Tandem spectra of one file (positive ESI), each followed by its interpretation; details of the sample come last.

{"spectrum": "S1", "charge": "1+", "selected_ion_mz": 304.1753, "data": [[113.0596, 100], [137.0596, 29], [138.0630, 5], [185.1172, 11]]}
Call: Likely C=C(C)C(=O)OCCOCCOCCOC(=O)C(=C)C (C14H22O6, [M+NH4]+). Class: Carboxylic acids and derivatives. (p = 0.75). Eluted at 2.0 min.
Possible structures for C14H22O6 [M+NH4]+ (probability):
- C=C(C)C(=O)OCCOCCOCCOC(=O)C(=C)C, p=0.75
- something else, p=0.25

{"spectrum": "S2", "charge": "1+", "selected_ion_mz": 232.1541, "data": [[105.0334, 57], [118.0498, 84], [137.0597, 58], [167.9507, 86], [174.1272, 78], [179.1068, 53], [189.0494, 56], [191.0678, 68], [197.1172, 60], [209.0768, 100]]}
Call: Neutral losses: H2O + NH3 to 197.1172. Ion formula probably C11H22NO4+. (p = 0.81). Eluted at 1.9 min.

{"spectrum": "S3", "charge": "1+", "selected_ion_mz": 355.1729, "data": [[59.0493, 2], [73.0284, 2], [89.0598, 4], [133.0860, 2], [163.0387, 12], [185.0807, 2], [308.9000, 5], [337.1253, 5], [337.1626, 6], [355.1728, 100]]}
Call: Neutral losses: H2O to 337.1626. By mass alone: 133.0860 C6H13O3+, 89.0598 C4H9O2+, 73.0284 C3H5O2+, 59.0493 C3H7O+. Possible markers: 89.0598 (polyethylene glycol unit). Formula: undetermined. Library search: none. Eluted at 1.8 min.

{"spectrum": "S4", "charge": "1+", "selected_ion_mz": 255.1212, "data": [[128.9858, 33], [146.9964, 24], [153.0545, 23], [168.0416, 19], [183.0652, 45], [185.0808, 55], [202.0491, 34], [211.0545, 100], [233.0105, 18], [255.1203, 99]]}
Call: By mass alone: 153.0545 C8H9O3+. Formula: undetermined. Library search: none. Eluted at 1.9 min.

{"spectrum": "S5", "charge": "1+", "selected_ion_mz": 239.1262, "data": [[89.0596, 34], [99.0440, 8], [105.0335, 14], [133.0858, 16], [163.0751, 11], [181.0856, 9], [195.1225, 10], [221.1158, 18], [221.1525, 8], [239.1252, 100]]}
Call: Neutral losses: H2O to 221.1158. By mass alone: 133.0858 C6H13O3+, 99.0440 C5H7O2+, 89.0596 C4H9O2+. Possible markers: 133.0858 (polyethylene glycol unit), 89.0596 (polyethylene glycol unit). Formula: undetermined. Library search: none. Eluted at 2.0 min.

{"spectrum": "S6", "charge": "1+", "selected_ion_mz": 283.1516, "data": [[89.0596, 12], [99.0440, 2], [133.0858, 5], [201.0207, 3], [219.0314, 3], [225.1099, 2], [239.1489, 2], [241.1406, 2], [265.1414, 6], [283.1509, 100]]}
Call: Neutral losses: H2O to 265.1414, C2H2O to 241.1406. Ion formula probably C13H24NaO5+. The call may need more than this one scan. (p = 0.67). Eluted at 1.8 min.

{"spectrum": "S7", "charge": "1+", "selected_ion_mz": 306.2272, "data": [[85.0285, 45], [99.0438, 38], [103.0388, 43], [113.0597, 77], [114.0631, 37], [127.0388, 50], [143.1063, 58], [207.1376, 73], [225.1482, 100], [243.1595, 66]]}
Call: C15H32NO5+; most likely C15H28O5 as [M+NH4]+. No structure assigned. A better scan would help confirm this. (p = 0.71). Eluted at 1.9 min.

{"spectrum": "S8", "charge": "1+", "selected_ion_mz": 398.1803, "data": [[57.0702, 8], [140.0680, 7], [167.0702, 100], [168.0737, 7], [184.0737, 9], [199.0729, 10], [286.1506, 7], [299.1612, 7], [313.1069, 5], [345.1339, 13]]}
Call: C19H28NO8+; most likely C19H24O8 as [M+NH4]+. No structure assigned. (p = 0.85). Eluted at 1.8 min.
Possible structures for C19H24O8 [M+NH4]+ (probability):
- 1,2-bis(4-hydroxy-3,5-dimethoxyphenyl)propane-1,3-diol, COc1cc(C(O)C(CO)c2cc(OC)c(O)c(OC)c2)cc(OC)c1O, p=0.15
- COc1cc(CO)ccc1OC(CO)C(O)c1cc(OC)c(O)c(OC)c1, p=0.04
- something else, p=0.81

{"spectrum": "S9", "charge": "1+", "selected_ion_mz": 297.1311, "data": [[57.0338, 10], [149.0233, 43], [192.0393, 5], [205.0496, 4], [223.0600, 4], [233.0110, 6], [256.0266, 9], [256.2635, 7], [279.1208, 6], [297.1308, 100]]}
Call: Neutral losses: H2O to 279.1208. Ion formula probably C13H22NaO6+. (p = 0.63). Eluted at 1.9 min.

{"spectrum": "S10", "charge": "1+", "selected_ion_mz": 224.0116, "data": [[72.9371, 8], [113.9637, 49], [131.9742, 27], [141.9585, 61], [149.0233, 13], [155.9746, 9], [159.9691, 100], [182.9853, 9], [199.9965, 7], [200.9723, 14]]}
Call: Likely iron adduct ion: FeC7H10N3O2+. (p = 0.86). Eluted at 1.9 min.

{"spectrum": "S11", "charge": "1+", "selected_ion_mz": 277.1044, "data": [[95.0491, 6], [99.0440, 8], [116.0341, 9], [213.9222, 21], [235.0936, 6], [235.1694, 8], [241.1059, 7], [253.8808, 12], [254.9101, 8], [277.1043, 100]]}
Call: Neutral losses: C2H2O to 235.0936. Ion formula probably C13H18NaO5+. A better scan would help confirm this. Eluted at 1.8 min.

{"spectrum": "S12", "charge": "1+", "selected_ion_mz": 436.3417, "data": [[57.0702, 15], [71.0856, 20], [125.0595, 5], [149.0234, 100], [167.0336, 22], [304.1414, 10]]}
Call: C26H46NO4+; most likely C26H42O4 as [M+NH4]+. No structure assigned. Class: Benzene and substituted derivatives. (p = 0.90). Eluted at 2.0 min.
Possible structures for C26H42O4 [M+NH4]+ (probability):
- Dinonyl phthalate, CCCCCCCCCOC(=O)c1ccccc1C(=O)OCCCCCCCCC, p=0.11
- Octyl decyl phthalate, CCCCCCCCCCOC(=O)c1ccccc1C(=O)OCCCCCCCC, p=0.05
- 1-O-heptyl 2-O-undecyl benzene-1,2-dicarboxylate, CCCCCCCCCCCOC(=O)c1ccccc1C(=O)OCCCCCCC, p=0.04
- bis(2-ethylheptyl) benzene-1,2-dicarboxylate, CCCCCC(CC)COC(=O)c1ccccc1C(=O)OCC(CC)CCCCC, p=0.03
- something else, p=0.77

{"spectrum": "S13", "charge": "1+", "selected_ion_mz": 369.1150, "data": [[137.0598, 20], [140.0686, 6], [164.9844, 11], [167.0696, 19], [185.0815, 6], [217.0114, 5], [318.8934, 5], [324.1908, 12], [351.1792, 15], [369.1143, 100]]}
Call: Ion formula probably C15H22NaO9+. A better scan would help confirm this. Eluted at 1.9 min.

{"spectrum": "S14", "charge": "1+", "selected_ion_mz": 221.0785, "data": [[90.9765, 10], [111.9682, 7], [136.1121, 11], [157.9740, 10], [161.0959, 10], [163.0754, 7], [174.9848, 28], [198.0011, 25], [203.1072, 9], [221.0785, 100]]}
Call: C10H14NaO4+; most likely C10H14O4 as [M+Na]+. No structure assigned. Eluted at 1.9 min.

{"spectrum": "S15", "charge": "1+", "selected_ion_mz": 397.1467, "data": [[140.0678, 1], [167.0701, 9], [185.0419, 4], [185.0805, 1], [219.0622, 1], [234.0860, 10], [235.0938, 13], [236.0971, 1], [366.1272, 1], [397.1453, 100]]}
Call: Neutral losses: C6H10O5 to 235.0938. [M+Na]+ of C17H26O9; a weak lead is Dihydrosyringin, COc1cc(CCCO)cc(OC)c1OC1OC(CO)C(O)C(O)C1O or something close to it. (p = 0.51). Eluted at 2.0 min.
Possible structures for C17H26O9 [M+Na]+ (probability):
- Dihydrosyringin, COc1cc(CCCO)cc(OC)c1OC1OC(CO)C(O)C(O)C1O, p=0.41
- something else, p=0.59

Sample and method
Source given for the study: built environment
Instrument: Q Exactive
Method: C18 positive ESI Q Exactive Plus
Surface location: conference_room_table
Material: wood surface swab
Extract: 50% ethanol
Setting: research building
Project: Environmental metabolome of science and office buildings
